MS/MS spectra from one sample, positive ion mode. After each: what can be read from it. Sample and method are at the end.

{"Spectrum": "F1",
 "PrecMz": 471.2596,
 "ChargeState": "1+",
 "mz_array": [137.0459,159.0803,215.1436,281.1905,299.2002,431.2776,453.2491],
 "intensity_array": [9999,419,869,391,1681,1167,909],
 "ion": ["C5H5N4O+","C11H11O+","C15H19O+","","C20H27O2+","","C25H33N4O4+"]}
Call: Best ion formula, uncertain: C25H35N4O5+. Class: Fatty Acyls. Observed at 4.3 min.

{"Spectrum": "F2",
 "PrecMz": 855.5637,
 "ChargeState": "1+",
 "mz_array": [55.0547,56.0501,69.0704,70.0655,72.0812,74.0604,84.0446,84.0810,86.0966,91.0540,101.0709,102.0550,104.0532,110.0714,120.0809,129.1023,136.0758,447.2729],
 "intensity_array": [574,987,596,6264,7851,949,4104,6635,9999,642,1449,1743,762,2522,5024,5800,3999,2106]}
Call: Low-mass fragments fit 136.0758 C8H10NO+, 129.1023 C6H13N2O+, 120.0809 C8H10N+, 110.0714 C5H8N3+, 102.0550 C4H8NO2+, 101.0709 C4H9N2O+, 91.0540 C7H7+, 86.0966 C5H12N+, 84.0810 C5H10N+, 84.0446 C4H6NO+, 74.0604 C3H8NO+, 72.0812 C4H10N+, 70.0655 C4H8N+, 69.0704 C5H9+, 56.0501 C3H6N+, 55.0547 C4H7+. Often a marker: 136.0758 (tyrosine immonium), 120.0809 (phenylalanine immonium), 110.0714 (histidine immonium); isomers are possible. Formula: undetermined. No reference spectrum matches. Observed at 4.3 min.

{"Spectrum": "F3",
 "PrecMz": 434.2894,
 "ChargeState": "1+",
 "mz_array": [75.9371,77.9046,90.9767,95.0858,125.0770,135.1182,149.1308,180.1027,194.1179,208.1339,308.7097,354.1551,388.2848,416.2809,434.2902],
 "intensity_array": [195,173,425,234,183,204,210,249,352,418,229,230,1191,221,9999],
 "ion": ["","","","C7H11+","","","","C10H14NO2+","C11H16NO2+","C12H18NO2+","","","C24H38NO3+","C25H38NO4+","C25H40NO5+ (precursor)"]}
Call: Best ion formula, uncertain: C25H40NO5+. Observed at 4.3 min.

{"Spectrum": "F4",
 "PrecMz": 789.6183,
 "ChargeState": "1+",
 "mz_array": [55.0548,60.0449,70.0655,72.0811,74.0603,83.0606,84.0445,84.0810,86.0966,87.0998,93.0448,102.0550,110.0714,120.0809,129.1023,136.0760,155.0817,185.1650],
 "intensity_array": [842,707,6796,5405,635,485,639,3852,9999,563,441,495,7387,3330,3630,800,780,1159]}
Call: Low-mass fragments fit 155.0817 C7H11N2O2+, 136.0760 C8H10NO+, 129.1023 C6H13N2O+, 120.0809 C8H10N+, 110.0714 C5H8N3+, 86.0966 C5H12N+, 84.0810 C5H10N+, 84.0445 C4H6NO+, 74.0603 C3H8NO+, 72.0811 C4H10N+, 70.0655 C4H8N+, 60.0449 C2H6NO+, 55.0548 C4H7+. Often a marker: 120.0809 (phenylalanine immonium), 110.0714 (histidine immonium), 86.0966 (leucine or isoleucine immonium); isomers are possible. Formula: undetermined. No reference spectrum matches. Observed at 4.4 min.

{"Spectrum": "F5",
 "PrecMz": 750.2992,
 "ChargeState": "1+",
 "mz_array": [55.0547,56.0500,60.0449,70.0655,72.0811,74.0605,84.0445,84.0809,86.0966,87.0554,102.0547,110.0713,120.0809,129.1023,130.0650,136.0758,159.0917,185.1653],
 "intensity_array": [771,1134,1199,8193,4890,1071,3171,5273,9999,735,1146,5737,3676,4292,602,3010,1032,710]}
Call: Low-mass fragments fit 159.0917 C10H11N2+, 136.0758 C8H10NO+, 130.0650 C9H8N+, 129.1023 C6H13N2O+, 120.0809 C8H10N+, 110.0713 C5H8N3+, 102.0547 C4H8NO2+, 87.0554 C3H7N2O+, 86.0966 C5H12N+, 84.0809 C5H10N+, 84.0445 C4H6NO+, 74.0605 C3H8NO+, 72.0811 C4H10N+, 70.0655 C4H8N+, 60.0449 C2H6NO+, 56.0500 C3H6N+, 55.0547 C4H7+. Often a marker: 136.0758 (tyrosine immonium), 120.0809 (phenylalanine immonium), 110.0713 (histidine immonium); isomers are possible. Formula: undetermined. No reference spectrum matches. Observed at 4.5 min.

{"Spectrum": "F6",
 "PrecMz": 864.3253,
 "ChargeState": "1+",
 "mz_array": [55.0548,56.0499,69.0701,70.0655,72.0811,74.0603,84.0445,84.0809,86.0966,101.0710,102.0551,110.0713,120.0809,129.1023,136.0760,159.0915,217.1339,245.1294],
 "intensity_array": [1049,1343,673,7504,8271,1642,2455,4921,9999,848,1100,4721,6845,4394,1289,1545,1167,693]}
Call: Low-mass fragments fit 159.0915 C10H11N2+, 136.0760 C8H10NO+, 129.1023 C6H13N2O+, 120.0809 C8H10N+, 110.0713 C5H8N3+, 102.0551 C4H8NO2+, 101.0710 C4H9N2O+, 86.0966 C5H12N+, 84.0809 C5H10N+, 84.0445 C4H6NO+, 74.0603 C3H8NO+, 72.0811 C4H10N+, 70.0655 C4H8N+, 69.0701 C5H9+, 56.0499 C3H6N+, 55.0548 C4H7+. Often a marker: 159.0915 (tryptophan immonium), 120.0809 (phenylalanine immonium), 110.0713 (histidine immonium); isomers are possible. Formula: undetermined. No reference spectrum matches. Observed at 4.5 min.

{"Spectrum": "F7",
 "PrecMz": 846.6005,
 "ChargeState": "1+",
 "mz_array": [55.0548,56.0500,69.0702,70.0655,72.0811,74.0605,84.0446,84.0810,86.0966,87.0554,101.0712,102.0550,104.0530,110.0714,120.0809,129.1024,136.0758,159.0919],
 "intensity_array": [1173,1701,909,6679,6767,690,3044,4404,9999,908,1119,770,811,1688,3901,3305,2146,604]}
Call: Low-mass fragments fit 159.0919 C10H11N2+, 136.0758 C8H10NO+, 129.1024 C6H13N2O+, 120.0809 C8H10N+, 110.0714 C5H8N3+, 102.0550 C4H8NO2+, 101.0712 C4H9N2O+, 87.0554 C3H7N2O+, 86.0966 C5H12N+, 84.0810 C5H10N+, 84.0446 C4H6NO+, 74.0605 C3H8NO+, 72.0811 C4H10N+, 70.0655 C4H8N+, 69.0702 C5H9+, 56.0500 C3H6N+, 55.0548 C4H7+. Often a marker: 136.0758 (tyrosine immonium), 120.0809 (phenylalanine immonium), 110.0714 (histidine immonium); isomers are possible. Formula: undetermined. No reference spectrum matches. Observed at 4.6 min.

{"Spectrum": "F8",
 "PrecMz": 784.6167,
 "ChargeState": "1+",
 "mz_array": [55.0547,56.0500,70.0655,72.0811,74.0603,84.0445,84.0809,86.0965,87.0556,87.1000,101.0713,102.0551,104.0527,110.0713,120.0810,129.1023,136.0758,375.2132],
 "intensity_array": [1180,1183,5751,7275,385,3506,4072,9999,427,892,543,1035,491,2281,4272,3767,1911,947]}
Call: Low-mass fragments fit 136.0758 C8H10NO+, 129.1023 C6H13N2O+, 120.0810 C8H10N+, 110.0713 C5H8N3+, 102.0551 C4H8NO2+, 101.0713 C4H9N2O+, 86.0965 C5H12N+, 84.0809 C5H10N+, 84.0445 C4H6NO+, 72.0811 C4H10N+, 70.0655 C4H8N+, 56.0500 C3H6N+, 55.0547 C4H7+. Often a marker: 136.0758 (tyrosine immonium), 120.0810 (phenylalanine immonium), 110.0713 (histidine immonium); isomers are possible. Formula: undetermined. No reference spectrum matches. Observed at 4.7 min.

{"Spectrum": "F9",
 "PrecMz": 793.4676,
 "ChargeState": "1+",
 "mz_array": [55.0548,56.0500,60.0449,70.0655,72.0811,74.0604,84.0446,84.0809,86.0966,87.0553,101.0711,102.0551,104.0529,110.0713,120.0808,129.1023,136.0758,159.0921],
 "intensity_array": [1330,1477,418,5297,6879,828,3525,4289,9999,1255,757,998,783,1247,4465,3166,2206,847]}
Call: Low-mass fragments fit 159.0921 C10H11N2+, 136.0758 C8H10NO+, 129.1023 C6H13N2O+, 120.0808 C8H10N+, 110.0713 C5H8N3+, 102.0551 C4H8NO2+, 101.0711 C4H9N2O+, 87.0553 C3H7N2O+, 86.0966 C5H12N+, 84.0809 C5H10N+, 84.0446 C4H6NO+, 74.0604 C3H8NO+, 72.0811 C4H10N+, 70.0655 C4H8N+, 56.0500 C3H6N+, 55.0548 C4H7+. Often a marker: 136.0758 (tyrosine immonium), 120.0808 (phenylalanine immonium), 86.0966 (leucine or isoleucine immonium); isomers are possible. Formula: undetermined. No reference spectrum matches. Observed at 4.7 min.

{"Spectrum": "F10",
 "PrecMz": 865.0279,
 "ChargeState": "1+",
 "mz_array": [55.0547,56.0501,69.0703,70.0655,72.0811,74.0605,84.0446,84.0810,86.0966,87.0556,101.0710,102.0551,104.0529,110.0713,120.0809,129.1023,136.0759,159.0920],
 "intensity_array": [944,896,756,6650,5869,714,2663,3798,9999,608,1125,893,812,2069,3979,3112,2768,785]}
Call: Low-mass fragments fit 159.0920 C10H11N2+, 136.0759 C8H10NO+, 129.1023 C6H13N2O+, 120.0809 C8H10N+, 110.0713 C5H8N3+, 102.0551 C4H8NO2+, 101.0710 C4H9N2O+, 87.0556 C3H7N2O+, 86.0966 C5H12N+, 84.0810 C5H10N+, 84.0446 C4H6NO+, 74.0605 C3H8NO+, 72.0811 C4H10N+, 70.0655 C4H8N+, 69.0703 C5H9+, 56.0501 C3H6N+, 55.0547 C4H7+. Often a marker: 136.0759 (tyrosine immonium), 120.0809 (phenylalanine immonium), 110.0713 (histidine immonium); isomers are possible. Formula: undetermined. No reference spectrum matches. Observed at 4.7 min.

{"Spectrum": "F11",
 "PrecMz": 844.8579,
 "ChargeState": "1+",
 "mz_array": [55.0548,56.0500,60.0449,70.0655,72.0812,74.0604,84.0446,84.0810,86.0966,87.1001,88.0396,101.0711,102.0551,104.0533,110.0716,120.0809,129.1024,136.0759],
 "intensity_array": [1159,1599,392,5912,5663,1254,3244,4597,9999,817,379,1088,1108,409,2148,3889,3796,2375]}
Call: Low-mass fragments fit 136.0759 C8H10NO+, 129.1024 C6H13N2O+, 120.0809 C8H10N+, 110.0716 C5H8N3+, 102.0551 C4H8NO2+, 101.0711 C4H9N2O+, 86.0966 C5H12N+, 84.0810 C5H10N+, 84.0446 C4H6NO+, 74.0604 C3H8NO+, 72.0812 C4H10N+, 70.0655 C4H8N+, 56.0500 C3H6N+, 55.0548 C4H7+. Often a marker: 136.0759 (tyrosine immonium), 120.0809 (phenylalanine immonium), 110.0716 (histidine immonium); isomers are possible. Formula: undetermined. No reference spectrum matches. Observed at 4.8 min.

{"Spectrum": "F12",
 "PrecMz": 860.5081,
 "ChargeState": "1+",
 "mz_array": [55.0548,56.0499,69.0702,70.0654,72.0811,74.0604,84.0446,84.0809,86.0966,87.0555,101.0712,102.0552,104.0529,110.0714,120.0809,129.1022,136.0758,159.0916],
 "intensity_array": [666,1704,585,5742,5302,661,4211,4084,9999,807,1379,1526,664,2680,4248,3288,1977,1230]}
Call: Low-mass fragments fit 159.0916 C10H11N2+, 136.0758 C8H10NO+, 120.0809 C8H10N+, 110.0714 C5H8N3+, 102.0552 C4H8NO2+, 101.0712 C4H9N2O+, 87.0555 C3H7N2O+, 86.0966 C5H12N+, 84.0809 C5H10N+, 84.0446 C4H6NO+, 74.0604 C3H8NO+, 72.0811 C4H10N+, 70.0654 C4H8N+, 69.0702 C5H9+, 56.0499 C3H6N+, 55.0548 C4H7+. Often a marker: 136.0758 (tyrosine immonium), 120.0809 (phenylalanine immonium), 110.0714 (histidine immonium); isomers are possible. Formula: undetermined. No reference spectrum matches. Observed at 4.8 min.

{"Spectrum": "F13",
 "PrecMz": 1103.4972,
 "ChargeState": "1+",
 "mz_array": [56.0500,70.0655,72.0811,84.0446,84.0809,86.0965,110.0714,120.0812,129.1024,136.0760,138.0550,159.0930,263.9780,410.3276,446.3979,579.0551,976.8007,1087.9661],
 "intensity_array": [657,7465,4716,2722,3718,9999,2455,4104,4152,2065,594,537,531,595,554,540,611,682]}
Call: Low-mass fragments fit 138.0550 C7H8NO2+, 136.0760 C8H10NO+, 129.1024 C6H13N2O+, 120.0812 C8H10N+, 110.0714 C5H8N3+, 86.0965 C5H12N+, 84.0809 C5H10N+, 84.0446 C4H6NO+, 72.0811 C4H10N+, 70.0655 C4H8N+, 56.0500 C3H6N+. Often a marker: 136.0760 (tyrosine immonium), 120.0812 (phenylalanine immonium), 110.0714 (histidine immonium); isomers are possible. Formula: undetermined. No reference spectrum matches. Observed at 5.3 min.

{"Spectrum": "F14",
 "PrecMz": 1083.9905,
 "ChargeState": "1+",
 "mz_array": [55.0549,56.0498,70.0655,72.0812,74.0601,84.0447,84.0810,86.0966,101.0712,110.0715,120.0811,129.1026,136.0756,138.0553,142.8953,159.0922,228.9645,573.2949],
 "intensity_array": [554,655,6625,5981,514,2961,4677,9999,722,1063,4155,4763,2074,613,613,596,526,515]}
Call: Low-mass fragments fit 159.0922 C10H11N2+, 138.0553 C7H8NO2+, 129.1026 C6H13N2O+, 120.0811 C8H10N+, 110.0715 C5H8N3+, 101.0712 C4H9N2O+, 86.0966 C5H12N+, 84.0810 C5H10N+, 84.0447 C4H6NO+, 74.0601 C3H8NO+, 72.0812 C4H10N+, 70.0655 C4H8N+, 56.0498 C3H6N+, 55.0549 C4H7+. Often a marker: 120.0811 (phenylalanine immonium), 86.0966 (leucine or isoleucine immonium), 84.0810 (lysine or pipecolate immonium); isomers are possible. Formula: undetermined. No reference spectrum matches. Observed at 5.3 min.

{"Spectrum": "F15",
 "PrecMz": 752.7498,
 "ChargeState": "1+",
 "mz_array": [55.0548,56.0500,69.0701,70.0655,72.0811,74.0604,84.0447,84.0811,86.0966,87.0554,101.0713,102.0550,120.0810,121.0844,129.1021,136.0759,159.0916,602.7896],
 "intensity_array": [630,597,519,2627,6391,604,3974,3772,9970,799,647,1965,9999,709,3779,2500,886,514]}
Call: Formula candidates: C48H98NO4+ (score 0.75, explains 73%). Assuming C48H98NO4+: assigned ions: 69.0701 C5H9+, 55.0548 C4H7+. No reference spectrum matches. Observed at 5.4 min.

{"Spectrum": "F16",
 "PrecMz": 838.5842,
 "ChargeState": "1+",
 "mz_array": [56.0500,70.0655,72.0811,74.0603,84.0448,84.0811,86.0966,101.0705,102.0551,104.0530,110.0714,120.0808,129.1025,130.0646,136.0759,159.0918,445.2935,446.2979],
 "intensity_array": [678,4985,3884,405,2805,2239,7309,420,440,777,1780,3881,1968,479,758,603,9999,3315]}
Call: Low-mass fragments fit 159.0918 C10H11N2+, 136.0759 C8H10NO+, 129.1025 C6H13N2O+, 120.0808 C8H10N+, 110.0714 C5H8N3+, 86.0966 C5H12N+, 84.0811 C5H10N+, 84.0448 C4H6NO+, 72.0811 C4H10N+, 70.0655 C4H8N+, 56.0500 C3H6N+. Often a marker: 120.0808 (phenylalanine immonium), 110.0714 (histidine immonium), 86.0966 (leucine or isoleucine immonium); isomers are possible. Formula: undetermined. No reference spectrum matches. Observed at 5.7 min.

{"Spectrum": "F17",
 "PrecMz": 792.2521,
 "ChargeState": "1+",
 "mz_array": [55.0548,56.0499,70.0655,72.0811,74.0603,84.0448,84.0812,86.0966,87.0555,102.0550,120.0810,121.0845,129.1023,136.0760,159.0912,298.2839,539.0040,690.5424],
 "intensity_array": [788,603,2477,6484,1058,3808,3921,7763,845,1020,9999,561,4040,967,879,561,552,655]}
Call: Low-mass fragments fit 159.0912 C10H11N2+, 136.0760 C8H10NO+, 129.1023 C6H13N2O+, 120.0810 C8H10N+, 102.0550 C4H8NO2+, 87.0555 C3H7N2O+, 86.0966 C5H12N+, 84.0812 C5H10N+, 84.0448 C4H6NO+, 74.0603 C3H8NO+, 72.0811 C4H10N+, 70.0655 C4H8N+, 56.0499 C3H6N+, 55.0548 C4H7+. Often a marker: 120.0810 (phenylalanine immonium), 86.0966 (leucine or isoleucine immonium), 84.0812 (lysine or pipecolate immonium); isomers are possible. Formula: undetermined. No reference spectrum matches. Observed at 6.0 min.

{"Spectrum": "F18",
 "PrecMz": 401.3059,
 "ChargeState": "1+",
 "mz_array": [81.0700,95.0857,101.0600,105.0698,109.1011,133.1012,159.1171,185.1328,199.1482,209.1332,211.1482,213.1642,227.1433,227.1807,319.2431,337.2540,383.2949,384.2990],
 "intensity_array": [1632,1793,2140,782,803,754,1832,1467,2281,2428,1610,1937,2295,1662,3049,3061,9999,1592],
 "ion": ["C6H9+","C7H11+","C5H9O2+","C8H9+","C8H13+","C10H13+","C12H15+","C14H17+","C15H19+","C16H17+","C16H19+","C16H21+","C16H19O+","C17H23+","C24H31+","C24H33O+","C26H39O2+",""]}
Call: [M+H-2H2O]+ of C26H44O5; best candidate, uncertain: CCOC(=O)CCC(C)C1CCC2C3C(O)CC4CC(O)CCC4(C)C3CC(O)C12C. Class: Steroids and steroid derivatives. Observed at 6.0 min.
Chance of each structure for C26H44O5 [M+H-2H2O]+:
  CCOC(=O)CCC(C)C1CCC2C3C(O)CC4CC(O)CCC4(C)C3CC(O)C12C (0.67)
  Dihomocholic acid, CC(CCCCC(=O)O)C1CCC2C3C(O)CC4CC(O)CCC4(C)C3CC(O)C12C (0.03)
  not listed (0.30)

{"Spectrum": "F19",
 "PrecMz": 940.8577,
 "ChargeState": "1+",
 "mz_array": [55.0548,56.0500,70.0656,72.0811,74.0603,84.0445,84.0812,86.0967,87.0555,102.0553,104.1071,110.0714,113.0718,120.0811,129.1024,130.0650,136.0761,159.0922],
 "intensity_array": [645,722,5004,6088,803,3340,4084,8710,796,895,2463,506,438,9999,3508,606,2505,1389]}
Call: Low-mass fragments fit 159.0922 C10H11N2+, 136.0761 C8H10NO+, 130.0650 C9H8N+, 129.1024 C6H13N2O+, 120.0811 C8H10N+, 110.0714 C5H8N3+, 104.1071 C5H14NO+, 102.0553 C4H8NO2+, 87.0555 C3H7N2O+, 86.0967 C5H12N+, 84.0812 C5H10N+, 84.0445 C4H6NO+, 74.0603 C3H8NO+, 72.0811 C4H10N+, 70.0656 C4H8N+, 56.0500 C3H6N+, 55.0548 C4H7+. Often a marker: 136.0761 (tyrosine immonium), 120.0811 (phenylalanine immonium), 104.1071 (choline); isomers are possible. Formula: undetermined. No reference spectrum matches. Observed at 6.2 min.
